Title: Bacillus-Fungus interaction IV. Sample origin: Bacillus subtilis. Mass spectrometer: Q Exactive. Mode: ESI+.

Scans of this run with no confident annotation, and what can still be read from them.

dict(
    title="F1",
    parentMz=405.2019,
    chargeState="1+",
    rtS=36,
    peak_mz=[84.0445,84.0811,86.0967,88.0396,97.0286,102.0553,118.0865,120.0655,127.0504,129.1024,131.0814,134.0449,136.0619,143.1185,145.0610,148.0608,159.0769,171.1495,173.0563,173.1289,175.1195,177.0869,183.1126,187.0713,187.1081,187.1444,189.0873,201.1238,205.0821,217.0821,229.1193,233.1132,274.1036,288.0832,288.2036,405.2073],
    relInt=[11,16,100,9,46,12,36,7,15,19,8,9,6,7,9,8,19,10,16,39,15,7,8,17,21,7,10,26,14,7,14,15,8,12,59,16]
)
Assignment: Fragments with one fitting formula: 127.0504 C5H7N2O2+, 118.0865 C5H12NO2+, 97.0286 C5H5O2+, 86.0967 C5H12N+, 84.0811 C5H10N+.

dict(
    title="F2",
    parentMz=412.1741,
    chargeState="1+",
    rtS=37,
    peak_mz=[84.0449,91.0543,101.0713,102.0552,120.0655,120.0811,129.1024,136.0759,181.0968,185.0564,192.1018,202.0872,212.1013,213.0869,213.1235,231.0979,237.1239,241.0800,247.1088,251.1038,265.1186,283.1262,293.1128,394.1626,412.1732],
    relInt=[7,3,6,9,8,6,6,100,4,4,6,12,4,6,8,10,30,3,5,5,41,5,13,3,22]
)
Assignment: [M+H]+ of C18H25N3O8; a weak lead is Tyr-Glu-Thr, CC(O)C(NC(=O)C(CCC(=O)O)NC(=O)C(N)Cc1ccc(O)cc1)C(=O)O or something close to it. Confidence 0.52.
Possible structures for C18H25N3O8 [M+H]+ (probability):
  Tyr-Glu-Thr, CC(O)C(NC(=O)C(CCC(=O)O)NC(=O)C(N)Cc1ccc(O)cc1)C(=O)O 0.33
  something else 0.67

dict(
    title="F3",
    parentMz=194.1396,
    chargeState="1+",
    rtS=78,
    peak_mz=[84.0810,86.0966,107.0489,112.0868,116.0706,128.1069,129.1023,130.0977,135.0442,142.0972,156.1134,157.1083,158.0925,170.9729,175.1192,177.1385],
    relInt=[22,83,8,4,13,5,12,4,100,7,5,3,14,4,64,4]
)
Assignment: Fragments with one fitting formula: 86.0966 C5H12N+.

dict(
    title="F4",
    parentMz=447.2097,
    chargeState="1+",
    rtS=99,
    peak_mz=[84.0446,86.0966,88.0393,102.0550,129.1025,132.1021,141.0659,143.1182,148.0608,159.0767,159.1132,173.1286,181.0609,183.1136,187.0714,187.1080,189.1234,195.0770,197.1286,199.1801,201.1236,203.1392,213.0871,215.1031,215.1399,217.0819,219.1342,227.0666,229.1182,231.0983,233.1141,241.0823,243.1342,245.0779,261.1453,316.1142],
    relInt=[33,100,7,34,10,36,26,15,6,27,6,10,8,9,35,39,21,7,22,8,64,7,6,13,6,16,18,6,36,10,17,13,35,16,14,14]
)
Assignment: Fragments with one fitting formula: 159.0767 C6H11N2O3+, 141.0659 C6H9N2O2+, 102.0550 C4H8NO2+, 86.0966 C5H12N+, 84.0446 C4H6NO+. Tentative formulas, best first: C18H31N4O9+ 0.10.

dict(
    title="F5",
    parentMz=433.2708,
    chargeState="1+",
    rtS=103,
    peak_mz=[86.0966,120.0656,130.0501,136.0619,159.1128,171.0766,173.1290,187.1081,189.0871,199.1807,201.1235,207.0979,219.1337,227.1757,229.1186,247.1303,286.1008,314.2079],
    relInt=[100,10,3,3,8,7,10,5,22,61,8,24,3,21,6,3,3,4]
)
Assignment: Fragments with one fitting formula: 171.0766 C7H11N2O3+, 120.0656 C4H10NO3+, 86.0966 C5H12N+. Tentative formulas, best first: C24H37N2O5+ 0.26.

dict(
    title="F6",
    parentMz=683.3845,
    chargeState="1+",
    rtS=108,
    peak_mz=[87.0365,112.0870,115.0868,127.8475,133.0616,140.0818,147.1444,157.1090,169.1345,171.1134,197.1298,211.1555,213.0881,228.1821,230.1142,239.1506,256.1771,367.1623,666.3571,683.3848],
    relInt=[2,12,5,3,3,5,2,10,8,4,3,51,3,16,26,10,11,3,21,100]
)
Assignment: Losses from the precursor: NH3 to 666.3571. Fragments with one fitting formula: 169.1345 C9H17N2O+, 140.0818 C6H10N3O+, 115.0868 C5H11N2O+.

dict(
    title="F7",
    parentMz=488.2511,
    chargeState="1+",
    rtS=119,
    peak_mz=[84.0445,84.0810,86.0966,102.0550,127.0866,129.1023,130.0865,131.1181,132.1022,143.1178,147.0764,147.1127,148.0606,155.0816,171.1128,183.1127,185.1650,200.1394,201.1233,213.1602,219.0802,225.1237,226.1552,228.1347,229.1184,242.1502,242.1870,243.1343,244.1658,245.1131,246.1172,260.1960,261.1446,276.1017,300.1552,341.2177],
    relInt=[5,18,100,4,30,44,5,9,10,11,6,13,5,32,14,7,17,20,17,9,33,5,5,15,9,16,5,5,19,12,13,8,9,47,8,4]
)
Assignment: Ion formula probably C21H38N5O6S+. Confidence 0.56.

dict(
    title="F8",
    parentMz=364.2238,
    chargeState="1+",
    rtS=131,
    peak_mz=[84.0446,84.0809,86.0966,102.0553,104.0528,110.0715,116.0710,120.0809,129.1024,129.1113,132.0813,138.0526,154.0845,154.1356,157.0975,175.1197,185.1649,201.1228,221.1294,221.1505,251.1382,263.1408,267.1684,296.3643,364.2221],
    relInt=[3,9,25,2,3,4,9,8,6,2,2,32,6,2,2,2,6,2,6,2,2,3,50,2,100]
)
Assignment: Ion formula probably C19H30N3O4+. This scan alone may not settle the call.

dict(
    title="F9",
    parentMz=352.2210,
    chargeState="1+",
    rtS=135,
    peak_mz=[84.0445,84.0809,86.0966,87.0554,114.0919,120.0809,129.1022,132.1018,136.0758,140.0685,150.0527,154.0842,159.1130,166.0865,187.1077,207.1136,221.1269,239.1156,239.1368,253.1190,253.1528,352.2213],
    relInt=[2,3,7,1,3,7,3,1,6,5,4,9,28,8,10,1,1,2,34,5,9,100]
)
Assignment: Ion formula probably C16H31N3NaO4+. Confidence 0.66.

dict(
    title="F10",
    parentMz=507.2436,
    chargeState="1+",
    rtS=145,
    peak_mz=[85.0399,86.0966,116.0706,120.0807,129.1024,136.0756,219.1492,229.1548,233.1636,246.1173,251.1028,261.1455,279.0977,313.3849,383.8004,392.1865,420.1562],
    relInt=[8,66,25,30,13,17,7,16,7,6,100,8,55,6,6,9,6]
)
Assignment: Fragments with one fitting formula: 120.0807 C8H10N+, 116.0706 C5H10NO2+, 86.0966 C5H12N+, 85.0399 C3H5N2O+.

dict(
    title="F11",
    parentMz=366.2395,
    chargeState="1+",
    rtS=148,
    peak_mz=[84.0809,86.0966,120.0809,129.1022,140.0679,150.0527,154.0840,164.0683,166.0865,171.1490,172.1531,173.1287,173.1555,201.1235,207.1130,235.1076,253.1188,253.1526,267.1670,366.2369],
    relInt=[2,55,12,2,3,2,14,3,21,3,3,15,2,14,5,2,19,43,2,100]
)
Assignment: C17H33N3NaO4+; most likely C17H33N3O4 as [M+Na]+. No structure assigned. Confidence 0.86.

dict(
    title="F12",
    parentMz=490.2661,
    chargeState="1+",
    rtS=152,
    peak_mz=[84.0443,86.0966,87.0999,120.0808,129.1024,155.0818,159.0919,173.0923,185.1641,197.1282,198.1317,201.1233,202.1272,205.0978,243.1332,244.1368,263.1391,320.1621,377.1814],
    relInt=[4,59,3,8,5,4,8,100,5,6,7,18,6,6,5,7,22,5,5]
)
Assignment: Ion formula probably C24H36N5O6+. Confidence 0.61.

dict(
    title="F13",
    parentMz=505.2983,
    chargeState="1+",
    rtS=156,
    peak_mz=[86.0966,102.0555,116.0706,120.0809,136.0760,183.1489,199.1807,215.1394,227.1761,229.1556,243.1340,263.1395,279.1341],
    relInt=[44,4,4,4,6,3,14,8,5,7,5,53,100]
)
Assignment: Fragments with one fitting formula: 136.0760 C8H10NO+, 86.0966 C5H12N+.

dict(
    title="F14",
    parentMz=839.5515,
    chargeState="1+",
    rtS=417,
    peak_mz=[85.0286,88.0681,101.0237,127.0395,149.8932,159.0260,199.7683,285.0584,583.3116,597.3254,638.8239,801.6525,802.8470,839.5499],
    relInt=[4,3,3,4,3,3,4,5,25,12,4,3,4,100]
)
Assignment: Fragments with one fitting formula: 127.0395 C6H7O3+, 101.0237 C4H5O3+, 85.0286 C4H5O2+.

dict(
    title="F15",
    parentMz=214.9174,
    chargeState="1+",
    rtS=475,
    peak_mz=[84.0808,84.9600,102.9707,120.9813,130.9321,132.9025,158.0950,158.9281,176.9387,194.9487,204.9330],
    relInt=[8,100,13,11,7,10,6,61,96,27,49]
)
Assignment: Reads as inorganic or metal-containing ion. Confidence 0.80.
